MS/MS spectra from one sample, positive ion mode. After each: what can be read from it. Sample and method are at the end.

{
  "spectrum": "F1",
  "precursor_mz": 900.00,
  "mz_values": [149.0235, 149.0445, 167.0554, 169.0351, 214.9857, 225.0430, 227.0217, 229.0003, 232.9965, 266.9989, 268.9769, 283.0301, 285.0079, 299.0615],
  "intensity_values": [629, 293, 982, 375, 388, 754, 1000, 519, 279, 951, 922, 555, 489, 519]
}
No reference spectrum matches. No confident formula. Small ions: 149.0445 C5H9O5+. RT = 938 s

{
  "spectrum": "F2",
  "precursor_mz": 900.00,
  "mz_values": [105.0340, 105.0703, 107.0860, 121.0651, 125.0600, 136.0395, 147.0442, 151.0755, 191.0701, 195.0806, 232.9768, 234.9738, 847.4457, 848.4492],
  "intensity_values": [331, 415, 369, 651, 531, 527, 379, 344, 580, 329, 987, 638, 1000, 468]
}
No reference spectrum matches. No confident formula. Small ions: 151.0755 C9H11O2+, 125.0600 C7H9O2+, 121.0651 C8H9O+, 107.0860 C8H11+, 105.0703 C8H9+. RT = 654 s

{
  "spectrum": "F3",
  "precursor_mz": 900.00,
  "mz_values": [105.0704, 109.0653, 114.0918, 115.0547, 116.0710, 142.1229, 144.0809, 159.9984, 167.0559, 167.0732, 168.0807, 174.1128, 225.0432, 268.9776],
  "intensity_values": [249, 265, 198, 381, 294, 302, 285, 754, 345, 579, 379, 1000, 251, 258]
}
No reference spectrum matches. No confident formula. Small ions: 174.1128 C8H16NO3+, 144.0809 C10H10N+, 142.1229 C8H16NO+, 116.0710 C5H10NO2+, 115.0547 C9H7+, 114.0918 C6H12NO+, 109.0653 C7H9O+, 105.0704 C8H9+. RT = 319 s

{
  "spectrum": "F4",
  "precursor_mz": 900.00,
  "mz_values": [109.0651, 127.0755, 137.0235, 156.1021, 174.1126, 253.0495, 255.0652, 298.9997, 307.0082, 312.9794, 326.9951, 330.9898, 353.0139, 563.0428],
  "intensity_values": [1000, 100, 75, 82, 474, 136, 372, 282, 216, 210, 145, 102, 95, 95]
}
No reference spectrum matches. No confident formula. Small ions: 174.1126 C8H16NO3+, 156.1021 C8H14NO2+, 127.0755 C7H11O2+, 109.0651 C7H9O+. RT = 422 s

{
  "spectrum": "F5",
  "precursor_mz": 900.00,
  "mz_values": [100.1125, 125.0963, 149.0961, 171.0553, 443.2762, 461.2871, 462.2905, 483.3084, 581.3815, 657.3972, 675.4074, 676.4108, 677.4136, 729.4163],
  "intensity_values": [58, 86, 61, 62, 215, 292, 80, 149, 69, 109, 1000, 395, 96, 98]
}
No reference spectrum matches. No confident formula. Small ions: 149.0961 C10H13O+, 125.0963 C8H13O+, 100.1125 C6H14N+. RT = 700 s

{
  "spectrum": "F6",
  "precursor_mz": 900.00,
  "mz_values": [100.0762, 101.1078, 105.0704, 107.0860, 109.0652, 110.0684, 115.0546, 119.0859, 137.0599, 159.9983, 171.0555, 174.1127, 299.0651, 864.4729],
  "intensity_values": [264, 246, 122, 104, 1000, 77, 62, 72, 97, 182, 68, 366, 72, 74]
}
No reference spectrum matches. No confident formula. Small ions: 174.1127 C8H16NO3+, 137.0599 C8H9O2+, 119.0859 C9H11+, 115.0546 C9H7+, 109.0652 C7H9O+, 107.0860 C8H11+, 105.0704 C8H9+, 101.1078 C5H13N2+, 100.0762 C5H10NO+. RT = 545 s

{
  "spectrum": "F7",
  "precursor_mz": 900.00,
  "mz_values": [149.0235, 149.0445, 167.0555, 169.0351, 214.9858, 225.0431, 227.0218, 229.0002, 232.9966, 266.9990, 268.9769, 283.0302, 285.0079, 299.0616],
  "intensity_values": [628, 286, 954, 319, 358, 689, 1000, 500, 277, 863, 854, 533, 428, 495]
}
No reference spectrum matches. No confident formula. Small ions: 149.0445 C5H9O5+. RT = 960 s

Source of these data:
MS platform: Q Exactive HF
Preparation in this study: Mixture of known natural product standards analysed on a Q Exactive HF with DDA MS/MS or all-ion fragmentation.
Material: mixture of known natural products
Run type: standard
Method: all ion fragmentation (AIF), Q Exactive HF
Data set: DDA MS/MS and AIF of a mixture of known Natural Products.
